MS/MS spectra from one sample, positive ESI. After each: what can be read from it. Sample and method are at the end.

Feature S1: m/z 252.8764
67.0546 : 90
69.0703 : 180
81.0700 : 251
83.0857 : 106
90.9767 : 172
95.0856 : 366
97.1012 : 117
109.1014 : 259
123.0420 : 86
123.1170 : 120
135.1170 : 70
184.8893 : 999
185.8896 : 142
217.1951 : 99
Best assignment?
Likely inorganic or metal-containing ion. This scan alone may not settle the call. Retention time: 5.6 min.

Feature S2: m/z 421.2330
80.9480 : 150
90.9767 : 294
91.8887 : 62
146.9821 : 636 = C2H5NaO4P+
158.9645 : 85
203.0446 : 112 = C6H13NaO4P+
216.9227 : 81
221.0554 : 165 = C6H15NaO5P+
226.9517 : 89
249.0871 : 46 = C8H19NaO5P+ (loss of C10H20O2)
321.1439 : 426 = C12H27NaO6P+ (loss of C6H12O)
322.1466 : 51
380.0576 : 51
421.2328 : 999 = C18H39NaO7P+ (precursor)
What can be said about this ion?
[M+Na]+ of C18H39O7P; probably Tri(butoxyethyl)phosphate, CCCCOCCOP(=O)(OCCOCCCC)OCCOCCCC or a near isomer. This scan alone may not settle the call. Retention time: 5.5 min.
Candidates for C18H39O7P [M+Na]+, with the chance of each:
Tri(butoxyethyl)phosphate, CCCCOCCOP(=O)(OCCOCCCC)OCCOCCCC, p=0.47
other, p=0.53

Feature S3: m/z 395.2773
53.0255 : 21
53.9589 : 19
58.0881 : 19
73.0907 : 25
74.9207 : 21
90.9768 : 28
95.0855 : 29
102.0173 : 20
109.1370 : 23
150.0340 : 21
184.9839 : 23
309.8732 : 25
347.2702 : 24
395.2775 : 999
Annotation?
Ion formula probably C21H40NaO5+. Another ion of the same compound would help confirm this. Retention time: 5.5 min.

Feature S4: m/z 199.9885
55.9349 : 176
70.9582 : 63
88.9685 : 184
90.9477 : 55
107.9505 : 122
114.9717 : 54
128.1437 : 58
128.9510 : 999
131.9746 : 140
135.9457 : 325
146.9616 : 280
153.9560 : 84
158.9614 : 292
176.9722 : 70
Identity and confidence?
Likely inorganic or metal-containing ion. Retention time: 5.6 min.

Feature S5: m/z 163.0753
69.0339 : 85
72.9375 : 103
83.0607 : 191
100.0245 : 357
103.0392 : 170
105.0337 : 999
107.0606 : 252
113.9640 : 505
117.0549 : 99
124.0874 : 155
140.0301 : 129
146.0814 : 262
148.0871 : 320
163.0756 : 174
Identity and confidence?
Composition C10H11O2+; not identified further. May be an in-source fragment. Some main peaks are unassigned, so the spectrum may be mixed. Retention time: 5.6 min.

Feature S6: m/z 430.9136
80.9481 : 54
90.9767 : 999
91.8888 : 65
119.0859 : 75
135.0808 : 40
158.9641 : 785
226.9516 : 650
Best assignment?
Likely salt cluster ion: C6H6O12Na7+. Retention time: 5.6 min.

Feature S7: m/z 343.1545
81.0701 : 44 = C6H9+
95.0856 : 51 = C7H11+
105.0337 : 672 = C7H5O+
112.0997 : 56
121.1015 : 51 = C9H13+
163.0754 : 999 = C10H11O2+ (loss of C10H12O3)
164.0791 : 109
307.2635 : 43
What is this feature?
Tentatively Di(propylene glycol) dibenzoate, CC(COCC(C)OC(=O)c1ccccc1)OC(=O)c1ccccc1 (C20H22O5, [M+H]+). Class: Benzene and substituted derivatives. Retention time: 5.6 min.
Candidates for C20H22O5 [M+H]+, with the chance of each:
Di(propylene glycol) dibenzoate, CC(COCC(C)OC(=O)c1ccccc1)OC(=O)c1ccccc1, p=0.59
2-(2-benzoyloxypropoxy)propyl benzoate, CC(COC(=O)c1ccccc1)OCC(C)OC(=O)c1ccccc1, p=0.11
3-(3-benzoyloxypropoxy)propyl benzoate, O=C(OCCCOCCCOC(=O)c1ccccc1)c1ccccc1, p=0.10
2-(1-benzoyloxypropan-2-yloxy)propyl benzoate, CC(COC(=O)c1ccccc1)OC(C)COC(=O)c1ccccc1, p=0.09
other, p=0.11

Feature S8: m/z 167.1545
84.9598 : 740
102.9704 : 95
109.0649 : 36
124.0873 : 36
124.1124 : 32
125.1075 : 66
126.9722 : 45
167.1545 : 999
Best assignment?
Ion formula probably C10H19N2+. This spectrum alone may not be enough to confirm it. Retention time: 5.6 min.

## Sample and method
Organism or sample type: Homo sapiens
Instrument: Q Exactive
Study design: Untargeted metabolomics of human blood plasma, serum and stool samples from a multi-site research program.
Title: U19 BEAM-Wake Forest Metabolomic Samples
Tags: Serum, Plasma, Fecal
